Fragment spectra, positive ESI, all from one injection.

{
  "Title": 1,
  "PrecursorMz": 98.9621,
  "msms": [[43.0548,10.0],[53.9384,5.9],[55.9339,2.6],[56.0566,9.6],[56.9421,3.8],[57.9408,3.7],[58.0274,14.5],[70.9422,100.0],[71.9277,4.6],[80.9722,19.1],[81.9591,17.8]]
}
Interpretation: Likely inorganic or metal-containing ion. (p = 0.80).

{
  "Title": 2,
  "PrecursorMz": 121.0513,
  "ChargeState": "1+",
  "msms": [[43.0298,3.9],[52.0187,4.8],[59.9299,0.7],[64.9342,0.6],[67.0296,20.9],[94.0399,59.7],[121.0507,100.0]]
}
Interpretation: Precursor loses HCN to 94.0399. Likely Purine, c1ncc2nc[nH]c2n1 (C5H4N4, [M+H]+). (p = 0.86).
Ranked candidates for C5H4N4 [M+H]+: Purine, c1ncc2nc[nH]c2n1, p=0.86; not listed, p=0.14

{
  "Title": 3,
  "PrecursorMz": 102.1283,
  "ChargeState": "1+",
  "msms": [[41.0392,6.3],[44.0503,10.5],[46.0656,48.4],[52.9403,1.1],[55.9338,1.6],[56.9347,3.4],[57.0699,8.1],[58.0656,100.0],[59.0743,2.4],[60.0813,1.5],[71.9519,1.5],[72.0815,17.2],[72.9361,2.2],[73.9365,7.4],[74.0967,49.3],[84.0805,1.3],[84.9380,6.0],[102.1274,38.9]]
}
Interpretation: Precursor loses C2H4 to 74.0967, C4H8 to 46.0656. Likely Triethylamine, CCN(CC)CC (C6H15N, [M+H]+). (p = 0.80).
Ranked candidates for C6H15N [M+H]+: Triethylamine, CCN(CC)CC, p=0.80; not listed, p=0.20

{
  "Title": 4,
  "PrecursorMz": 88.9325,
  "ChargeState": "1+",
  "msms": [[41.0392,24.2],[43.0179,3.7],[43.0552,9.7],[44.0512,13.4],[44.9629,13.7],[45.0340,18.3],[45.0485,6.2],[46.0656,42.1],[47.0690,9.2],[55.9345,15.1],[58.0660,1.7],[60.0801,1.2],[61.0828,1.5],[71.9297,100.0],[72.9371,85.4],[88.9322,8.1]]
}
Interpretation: Reads as iron adduct ion (FeHO2+). (p = 0.97).

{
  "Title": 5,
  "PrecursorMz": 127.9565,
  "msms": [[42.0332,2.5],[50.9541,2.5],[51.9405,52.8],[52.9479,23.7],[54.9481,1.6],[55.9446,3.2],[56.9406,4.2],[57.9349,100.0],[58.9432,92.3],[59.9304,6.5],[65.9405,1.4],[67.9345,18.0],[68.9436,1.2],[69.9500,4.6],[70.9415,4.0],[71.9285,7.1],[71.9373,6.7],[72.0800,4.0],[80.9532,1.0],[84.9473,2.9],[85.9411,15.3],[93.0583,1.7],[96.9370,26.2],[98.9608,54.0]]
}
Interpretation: Likely inorganic or metal-containing ion. (p = 0.80).

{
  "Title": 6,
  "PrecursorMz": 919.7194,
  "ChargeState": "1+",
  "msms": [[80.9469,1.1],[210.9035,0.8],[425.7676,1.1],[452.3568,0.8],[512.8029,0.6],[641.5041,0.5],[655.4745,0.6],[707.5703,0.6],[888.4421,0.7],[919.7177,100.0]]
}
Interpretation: Ion formula C57H100KO6+; adduct and structure open. Another ion of the same compound would help confirm this.

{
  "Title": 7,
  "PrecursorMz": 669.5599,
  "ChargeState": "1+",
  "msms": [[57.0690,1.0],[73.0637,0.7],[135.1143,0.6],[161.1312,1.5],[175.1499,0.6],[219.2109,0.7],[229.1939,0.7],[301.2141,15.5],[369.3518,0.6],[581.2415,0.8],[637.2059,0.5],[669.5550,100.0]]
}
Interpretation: Fragments: 301.2141 C18H30NaO2+, 229.1939 C17H25+, 219.2109 C16H27+, 57.0690 C4H9+. A weak lead: CE 18:3, C45H74O2, [M+Na]+. (p = 0.53).

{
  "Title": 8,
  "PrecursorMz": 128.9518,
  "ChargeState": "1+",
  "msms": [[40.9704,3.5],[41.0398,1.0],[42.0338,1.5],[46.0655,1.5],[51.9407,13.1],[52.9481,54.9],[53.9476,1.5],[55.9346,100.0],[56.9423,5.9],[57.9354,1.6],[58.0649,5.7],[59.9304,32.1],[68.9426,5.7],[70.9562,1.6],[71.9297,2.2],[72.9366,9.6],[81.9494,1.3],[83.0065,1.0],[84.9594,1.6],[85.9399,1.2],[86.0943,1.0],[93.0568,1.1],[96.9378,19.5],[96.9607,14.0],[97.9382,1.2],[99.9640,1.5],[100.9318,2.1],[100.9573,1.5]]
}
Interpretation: Likely inorganic or metal-containing ion. (p = 0.80).

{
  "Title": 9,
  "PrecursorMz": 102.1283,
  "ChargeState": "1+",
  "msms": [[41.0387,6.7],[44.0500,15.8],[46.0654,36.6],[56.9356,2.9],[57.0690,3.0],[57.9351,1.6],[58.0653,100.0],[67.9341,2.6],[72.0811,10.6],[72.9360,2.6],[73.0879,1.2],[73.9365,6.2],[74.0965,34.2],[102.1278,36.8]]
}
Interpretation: Precursor loses C2H4 to 74.0965, C4H8 to 46.0654. Assigned ions: 58.0653 C3H8N+, 46.0654 C2H8N+. Likely Triethylamine, CCN(CC)CC (C6H15N, [M+H]+). (p = 0.80).
Ranked candidates for C6H15N [M+H]+: Triethylamine, CCN(CC)CC, p=0.80; not listed, p=0.20

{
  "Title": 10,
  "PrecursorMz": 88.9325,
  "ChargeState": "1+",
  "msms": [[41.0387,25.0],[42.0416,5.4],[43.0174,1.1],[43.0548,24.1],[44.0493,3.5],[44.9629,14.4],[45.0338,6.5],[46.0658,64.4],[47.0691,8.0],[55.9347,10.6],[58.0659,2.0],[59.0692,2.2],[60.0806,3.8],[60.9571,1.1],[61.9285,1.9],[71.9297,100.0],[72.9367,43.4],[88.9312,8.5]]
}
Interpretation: Reads as iron adduct ion (FeHO2+). (p = 0.97).

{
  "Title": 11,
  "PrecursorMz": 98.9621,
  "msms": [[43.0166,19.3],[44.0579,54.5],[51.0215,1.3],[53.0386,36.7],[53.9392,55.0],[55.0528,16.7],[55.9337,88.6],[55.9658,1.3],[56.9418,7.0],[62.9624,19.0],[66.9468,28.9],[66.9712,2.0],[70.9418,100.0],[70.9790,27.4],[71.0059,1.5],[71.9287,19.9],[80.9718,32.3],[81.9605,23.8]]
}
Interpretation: Likely inorganic or metal-containing ion. (p = 0.80).

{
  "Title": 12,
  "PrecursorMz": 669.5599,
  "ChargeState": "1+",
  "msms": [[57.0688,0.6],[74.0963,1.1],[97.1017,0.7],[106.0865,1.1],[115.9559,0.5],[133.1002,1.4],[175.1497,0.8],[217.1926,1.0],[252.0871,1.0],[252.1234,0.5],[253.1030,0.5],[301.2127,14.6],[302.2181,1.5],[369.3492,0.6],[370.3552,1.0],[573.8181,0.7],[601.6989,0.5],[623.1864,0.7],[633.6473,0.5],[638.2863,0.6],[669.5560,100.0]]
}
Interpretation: Probably CE 18:3, C45H74O2, as [M+Na]+. (p = 0.75).

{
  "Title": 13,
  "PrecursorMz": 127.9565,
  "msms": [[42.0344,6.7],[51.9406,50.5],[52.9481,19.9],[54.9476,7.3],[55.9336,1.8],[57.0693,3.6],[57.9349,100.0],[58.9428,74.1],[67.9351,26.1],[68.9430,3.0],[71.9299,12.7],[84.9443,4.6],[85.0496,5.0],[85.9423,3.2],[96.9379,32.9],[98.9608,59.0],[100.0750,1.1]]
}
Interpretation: Likely inorganic or metal-containing ion. (p = 0.80).

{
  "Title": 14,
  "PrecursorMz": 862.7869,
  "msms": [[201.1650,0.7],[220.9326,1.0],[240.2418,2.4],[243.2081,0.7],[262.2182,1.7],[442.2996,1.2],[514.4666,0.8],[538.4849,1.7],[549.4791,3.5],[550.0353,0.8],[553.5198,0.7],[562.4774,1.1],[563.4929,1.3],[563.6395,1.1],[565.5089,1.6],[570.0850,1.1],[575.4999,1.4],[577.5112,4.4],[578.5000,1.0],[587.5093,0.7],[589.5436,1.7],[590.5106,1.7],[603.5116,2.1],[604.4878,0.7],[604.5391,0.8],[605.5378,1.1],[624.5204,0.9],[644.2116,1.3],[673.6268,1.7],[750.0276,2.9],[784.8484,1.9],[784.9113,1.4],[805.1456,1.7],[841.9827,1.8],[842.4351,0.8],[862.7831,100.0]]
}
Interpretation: Main product ions: 624.5204 C37H70NO6+, 553.5198 C35H69O4+. Tentative composition C54H104NO6+.

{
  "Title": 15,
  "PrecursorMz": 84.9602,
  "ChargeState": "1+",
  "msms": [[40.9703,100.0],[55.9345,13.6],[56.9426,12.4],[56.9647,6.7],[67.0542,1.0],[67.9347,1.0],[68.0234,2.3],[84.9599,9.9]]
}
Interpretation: Likely inorganic or metal-containing ion. (p = 0.80).

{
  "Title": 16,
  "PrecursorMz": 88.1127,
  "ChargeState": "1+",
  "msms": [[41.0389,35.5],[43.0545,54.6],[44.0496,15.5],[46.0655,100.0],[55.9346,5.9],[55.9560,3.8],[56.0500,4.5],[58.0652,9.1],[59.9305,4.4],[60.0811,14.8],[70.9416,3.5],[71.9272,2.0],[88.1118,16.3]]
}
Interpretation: Precursor loses C2H4 to 60.0811, C3H6 to 46.0655, C2H7N to 43.0545. Main product ions: 46.0655 C2H8N+, 43.0545 C3H7+, 41.0389 C3H5+. C5H14N+; most likely C5H13N as [M+H]+. No structure assigned. Likely class: Organonitrogen compounds. (p = 0.89).
Ranked candidates for C5H13N [M+H]+: N-ethylpropan-1-amine, CCCNCC, p=0.16; N,N-dimethylpropan-1-amine, CCCN(C)C, p=0.08; N-ethylpropan-2-amine, CCNC(C)C, p=0.04; methanidyl-methyl-propan-2-ylazanium, [CH2-][NH+](C)C(C)C, p=0.03; not listed, p=0.69

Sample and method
Species: Homo sapiens
Acquired on: 6545 Q-TOF LC/MS
Dose: 30 uL injection
Dataset: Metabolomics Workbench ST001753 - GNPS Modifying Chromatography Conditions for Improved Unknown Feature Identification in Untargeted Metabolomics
